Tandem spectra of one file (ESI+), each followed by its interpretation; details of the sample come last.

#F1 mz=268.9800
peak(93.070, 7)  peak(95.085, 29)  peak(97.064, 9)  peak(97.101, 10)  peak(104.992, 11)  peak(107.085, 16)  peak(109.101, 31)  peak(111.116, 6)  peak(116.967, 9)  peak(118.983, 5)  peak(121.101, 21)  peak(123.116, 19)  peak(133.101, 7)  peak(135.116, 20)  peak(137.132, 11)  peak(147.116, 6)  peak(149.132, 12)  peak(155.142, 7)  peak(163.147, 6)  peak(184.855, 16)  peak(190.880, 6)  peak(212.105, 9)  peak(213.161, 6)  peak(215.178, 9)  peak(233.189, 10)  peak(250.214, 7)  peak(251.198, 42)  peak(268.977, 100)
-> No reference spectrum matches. No confident formula. Retention 1371 s.

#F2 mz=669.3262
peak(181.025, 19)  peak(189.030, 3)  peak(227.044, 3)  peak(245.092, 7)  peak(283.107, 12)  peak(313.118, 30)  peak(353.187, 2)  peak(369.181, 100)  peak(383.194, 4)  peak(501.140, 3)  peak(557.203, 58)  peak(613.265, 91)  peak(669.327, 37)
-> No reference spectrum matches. Formula candidates: C41H46N2NaO5+ 0.32. Neutral losses: C4H8 to 613.265. Retention 1497 s.

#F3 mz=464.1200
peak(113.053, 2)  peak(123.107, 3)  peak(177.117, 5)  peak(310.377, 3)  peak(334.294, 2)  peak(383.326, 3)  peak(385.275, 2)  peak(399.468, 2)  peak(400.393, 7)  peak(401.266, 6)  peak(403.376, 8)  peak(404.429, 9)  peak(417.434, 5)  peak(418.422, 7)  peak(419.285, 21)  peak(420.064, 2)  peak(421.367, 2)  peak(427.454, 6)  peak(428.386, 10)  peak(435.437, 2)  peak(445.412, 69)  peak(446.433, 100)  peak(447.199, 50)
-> Tentative composition C22H18F4N3O4+. Some main peaks are unassigned, so the spectrum may be mixed. Retention 1522 s.

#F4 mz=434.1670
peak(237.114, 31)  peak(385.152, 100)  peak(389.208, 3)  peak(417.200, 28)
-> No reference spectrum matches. Formula candidates: C24H24N3O5+ 0.10. Retention 1544 s.

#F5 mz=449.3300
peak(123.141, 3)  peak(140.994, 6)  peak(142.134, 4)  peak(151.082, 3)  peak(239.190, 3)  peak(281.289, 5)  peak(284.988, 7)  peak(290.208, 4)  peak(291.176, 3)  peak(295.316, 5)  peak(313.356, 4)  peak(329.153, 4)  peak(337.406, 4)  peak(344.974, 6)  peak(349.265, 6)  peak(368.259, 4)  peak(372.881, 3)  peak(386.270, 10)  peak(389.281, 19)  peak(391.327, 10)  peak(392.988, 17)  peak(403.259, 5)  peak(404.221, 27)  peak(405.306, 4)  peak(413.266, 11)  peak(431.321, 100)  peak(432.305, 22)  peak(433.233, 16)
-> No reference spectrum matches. Formula candidates: C21H45N4O6+ 0.46. Neutral losses: NH3 to 432.305, H2O to 431.321. Retention 1658 s.

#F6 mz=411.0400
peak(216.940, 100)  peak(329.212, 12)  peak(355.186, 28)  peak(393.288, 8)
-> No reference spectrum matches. Formula candidates: C12H16N2O12P+ 0.08. Retention 1667 s.

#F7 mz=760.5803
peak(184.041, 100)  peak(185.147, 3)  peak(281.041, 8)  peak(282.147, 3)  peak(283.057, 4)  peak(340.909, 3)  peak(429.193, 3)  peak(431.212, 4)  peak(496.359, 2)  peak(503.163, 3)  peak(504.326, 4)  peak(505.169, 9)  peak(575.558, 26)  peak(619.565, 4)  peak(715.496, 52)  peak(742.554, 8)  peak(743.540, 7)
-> Tentative composition C42H83NO8P+. This scan alone may not settle the call. Some main peaks are unassigned, so the spectrum may be mixed. Retention 1789 s.

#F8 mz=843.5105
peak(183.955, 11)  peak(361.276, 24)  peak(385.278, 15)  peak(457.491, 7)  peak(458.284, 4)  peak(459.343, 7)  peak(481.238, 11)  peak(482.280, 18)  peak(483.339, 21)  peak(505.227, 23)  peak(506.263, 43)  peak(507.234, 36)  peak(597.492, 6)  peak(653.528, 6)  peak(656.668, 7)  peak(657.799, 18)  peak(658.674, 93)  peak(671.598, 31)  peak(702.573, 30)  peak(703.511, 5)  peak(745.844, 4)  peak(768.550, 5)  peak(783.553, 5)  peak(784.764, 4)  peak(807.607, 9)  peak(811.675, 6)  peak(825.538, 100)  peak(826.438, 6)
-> Tentative composition C46H77NaO10P+. Some main peaks are unassigned, so the spectrum may be mixed. Retention 1804 s.

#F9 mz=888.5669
peak(269.327, 3)  peak(293.256, 3)  peak(361.262, 74)  peak(361.865, 2)  peak(385.268, 100) [C18H42O6P+]  peak(386.134, 3)  peak(485.232, 17)  peak(486.217, 14)  peak(504.389, 2)  peak(505.354, 8)  peak(509.224, 17)  peak(510.268, 15)  peak(511.356, 2)  peak(528.331, 4)  peak(628.522, 3)  peak(671.648, 5)  peak(703.678, 21)  peak(801.682, 6)  peak(807.526, 16) [C49H76O7P+ (loss of CH7NO3)]  peak(825.541, 21) [C49H78O8P+ (loss of CH5NO2)]  peak(828.668, 2)  peak(843.527, 13)  peak(852.809, 3)  peak(856.623, 4)  peak(869.868, 3)  peak(870.676, 16)  peak(871.675, 10)  peak(888.569, 67) [precursor]
-> Tentative composition C50H83NO10P+. Retention 1806 s.

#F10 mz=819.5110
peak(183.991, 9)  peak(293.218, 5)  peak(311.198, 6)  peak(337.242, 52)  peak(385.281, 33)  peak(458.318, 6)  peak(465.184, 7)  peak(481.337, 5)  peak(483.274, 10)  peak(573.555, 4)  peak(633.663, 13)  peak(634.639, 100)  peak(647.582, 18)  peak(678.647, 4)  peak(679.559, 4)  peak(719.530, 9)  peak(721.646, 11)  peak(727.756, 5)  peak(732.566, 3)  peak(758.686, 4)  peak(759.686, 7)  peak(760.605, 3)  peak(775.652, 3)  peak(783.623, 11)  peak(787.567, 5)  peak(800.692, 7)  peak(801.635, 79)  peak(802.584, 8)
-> Tentative composition C46H76O10P+. This ion alone may not settle the call. Some main peaks are unassigned, so the spectrum may be mixed. Retention 1820 s.

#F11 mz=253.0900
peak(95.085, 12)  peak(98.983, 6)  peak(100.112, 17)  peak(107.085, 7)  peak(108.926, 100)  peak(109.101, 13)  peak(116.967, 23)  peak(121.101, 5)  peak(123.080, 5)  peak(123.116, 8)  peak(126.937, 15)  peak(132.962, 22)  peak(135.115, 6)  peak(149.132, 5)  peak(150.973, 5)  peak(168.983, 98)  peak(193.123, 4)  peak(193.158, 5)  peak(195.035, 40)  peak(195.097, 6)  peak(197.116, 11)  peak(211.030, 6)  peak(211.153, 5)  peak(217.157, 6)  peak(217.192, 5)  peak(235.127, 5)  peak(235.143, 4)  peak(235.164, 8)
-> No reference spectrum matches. No confident formula. Small ions: 149.132 C11H17+, 123.116 C9H15+, 121.101 C9H13+, 109.101 C8H13+, 107.085 C8H11+, 95.085 C7H11+. Retention 1881 s.

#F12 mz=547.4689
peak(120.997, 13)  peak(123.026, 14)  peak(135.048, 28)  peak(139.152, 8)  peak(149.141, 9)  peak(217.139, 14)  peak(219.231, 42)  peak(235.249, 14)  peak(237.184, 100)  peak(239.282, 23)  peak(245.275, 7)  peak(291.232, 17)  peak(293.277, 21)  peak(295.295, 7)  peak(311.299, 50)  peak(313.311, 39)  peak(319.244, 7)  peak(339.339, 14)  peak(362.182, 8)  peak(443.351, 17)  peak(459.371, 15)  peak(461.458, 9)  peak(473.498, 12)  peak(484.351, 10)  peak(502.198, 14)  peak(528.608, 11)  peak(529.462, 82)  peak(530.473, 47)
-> Tentative composition C35H63O4+. Retention 2005 s.

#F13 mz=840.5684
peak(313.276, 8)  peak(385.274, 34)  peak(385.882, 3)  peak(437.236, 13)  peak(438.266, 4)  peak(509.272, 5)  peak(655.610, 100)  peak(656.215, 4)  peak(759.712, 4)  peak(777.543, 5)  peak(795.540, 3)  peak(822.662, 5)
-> Tentative composition C46H83NO10P+. Retention 2008 s.

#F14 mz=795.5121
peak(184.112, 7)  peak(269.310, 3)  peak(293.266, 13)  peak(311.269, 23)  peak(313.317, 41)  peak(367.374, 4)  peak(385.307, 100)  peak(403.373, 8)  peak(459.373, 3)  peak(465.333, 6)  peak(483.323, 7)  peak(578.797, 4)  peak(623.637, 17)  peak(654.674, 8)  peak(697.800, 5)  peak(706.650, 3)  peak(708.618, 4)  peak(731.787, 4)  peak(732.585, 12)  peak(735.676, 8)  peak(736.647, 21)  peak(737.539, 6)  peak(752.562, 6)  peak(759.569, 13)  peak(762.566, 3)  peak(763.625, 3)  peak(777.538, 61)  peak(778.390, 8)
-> The ion is C44H76O10P+. This scan alone may not settle the call. Some main peaks are unassigned, so the spectrum may be mixed. Retention 2011 s.

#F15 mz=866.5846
peak(337.236, 7) [C20H33O4+]  peak(339.280, 100)  peak(340.247, 2)  peak(361.362, 2)  peak(363.407, 5)  peak(385.265, 91)  peak(387.339, 5)  peak(463.320, 8) [C31H43O3+]  peak(464.332, 5)  peak(482.309, 5) [C26H44NO7+]  peak(509.309, 12)  peak(510.245, 9) [C22H41NO10P+]  peak(511.178, 3)  peak(528.394, 3)  peak(627.558, 6)  peak(649.639, 6)  peak(681.601, 23)  peak(768.711, 4)  peak(779.556, 3)  peak(785.577, 6)  peak(803.676, 7)  peak(808.729, 2)  peak(821.703, 13)  peak(848.647, 11)  peak(866.583, 56) [precursor]
-> Tentative composition C48H85NO10P+. Likely class: Glycerophospholipids. Confidence 0.56. Retention 2018 s.

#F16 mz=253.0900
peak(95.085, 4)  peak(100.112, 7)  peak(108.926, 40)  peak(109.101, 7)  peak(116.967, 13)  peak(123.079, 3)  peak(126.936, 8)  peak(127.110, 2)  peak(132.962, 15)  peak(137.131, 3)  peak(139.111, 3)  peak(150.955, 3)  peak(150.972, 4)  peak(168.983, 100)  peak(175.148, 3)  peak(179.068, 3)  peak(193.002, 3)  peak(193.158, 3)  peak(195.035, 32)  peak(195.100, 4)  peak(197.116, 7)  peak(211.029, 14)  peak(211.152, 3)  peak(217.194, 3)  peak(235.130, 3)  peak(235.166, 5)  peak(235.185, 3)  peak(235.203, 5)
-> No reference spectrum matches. No confident formula. Small ions: 109.101 C8H13+. Retention 2021 s.

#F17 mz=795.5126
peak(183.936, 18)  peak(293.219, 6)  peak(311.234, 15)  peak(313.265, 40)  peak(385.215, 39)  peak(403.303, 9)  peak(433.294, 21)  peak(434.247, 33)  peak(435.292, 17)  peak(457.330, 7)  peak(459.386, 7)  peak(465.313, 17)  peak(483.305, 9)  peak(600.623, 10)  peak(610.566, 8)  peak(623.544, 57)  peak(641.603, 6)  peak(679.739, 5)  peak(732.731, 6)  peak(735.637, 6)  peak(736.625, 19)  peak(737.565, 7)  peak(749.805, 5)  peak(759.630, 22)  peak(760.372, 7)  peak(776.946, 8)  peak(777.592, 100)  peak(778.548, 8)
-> Tentative composition C44H76O10P+. Retention 2087 s.

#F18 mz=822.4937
peak(184.006, 5)  peak(257.241, 2)  peak(270.202, 4) [C13H29NNaO3+]  peak(325.167, 7)  peak(368.175, 29)  peak(370.249, 3)  peak(382.191, 10)  peak(385.328, 2)  peak(386.182, 19) [C22H25N3NaO2+]  peak(548.407, 4)  peak(586.367, 100) [C32H53NNaO7+]  peak(587.327, 10) [C33H46N3NaO5+•]  peak(588.327, 5)  peak(601.433, 3)  peak(604.368, 46) [C34H51N3NaO5+]  peak(605.428, 6)  peak(637.625, 5)  peak(681.707, 3)  peak(762.611, 2)  peak(763.622, 4)  peak(764.715, 2)  peak(765.573, 4)  peak(766.624, 33)  peak(767.591, 3)  peak(779.576, 2)  peak(803.693, 3)  peak(804.646, 43)
-> Likely formula C48H69N3O7 ([M+Na]+, ion C48H69N3NaO7+). This scan alone may not settle the call. Confidence 0.83. Retention 2117 s.
Candidates for C48H69N3O7 [M+Na]+, with the chance of each: CC(C)(C)c1cc(Cn2c(=O)n(Cc3cc(C(C)(C)C)c(O)c(C(C)(C)C)c3)c(=O)n(Cc3cc(C(C)(C)C)c(O)c(C(C)(C)CO)c3)c2=O)cc(C(C)(C)C)c1O (in silico), p=0.05; CC(C)(C)c1cc(Cn2c(=O)n(Cc3cc(C(C)(C)C)c(O)c(C(C)(C)C)c3)c(=O)n(C(O)c3cc(C(C)(C)C)c(O)c(C(C)(C)C)c3)c2=O)cc(C(C)(C)C)c1O (in silico), p=0.03; CC(C)(C)c1cc(Cn2c(=O)n(Cc3cc(C(C)(C)C)c(O)c(C(C)(C)C)c3)c(=O)n(Cc3cc(C(C)(C)C)c(O)c(C(C)(C)C)c3O)c2=O)cc(C(C)(C)C)c1O (in silico), p=0.03; not listed, p=0.89

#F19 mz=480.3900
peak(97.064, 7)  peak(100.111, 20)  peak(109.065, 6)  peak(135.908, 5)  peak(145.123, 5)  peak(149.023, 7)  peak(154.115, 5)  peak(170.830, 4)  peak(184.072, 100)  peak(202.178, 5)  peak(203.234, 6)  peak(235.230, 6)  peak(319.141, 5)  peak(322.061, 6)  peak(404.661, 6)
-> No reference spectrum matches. No confident formula. Small ions: 109.065 C7H9O+, 100.111 C6H14N+. Retention 2139 s.

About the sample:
Species: Mus musculus
Acquired on: LTQ Orbitrap Velos
Study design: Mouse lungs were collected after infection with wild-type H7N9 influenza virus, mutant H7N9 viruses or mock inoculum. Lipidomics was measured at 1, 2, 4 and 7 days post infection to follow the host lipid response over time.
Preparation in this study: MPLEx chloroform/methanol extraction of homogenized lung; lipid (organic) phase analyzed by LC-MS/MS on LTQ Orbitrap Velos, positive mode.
Material: lung
Method: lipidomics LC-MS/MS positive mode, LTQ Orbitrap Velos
Time: 7 days
Dataset: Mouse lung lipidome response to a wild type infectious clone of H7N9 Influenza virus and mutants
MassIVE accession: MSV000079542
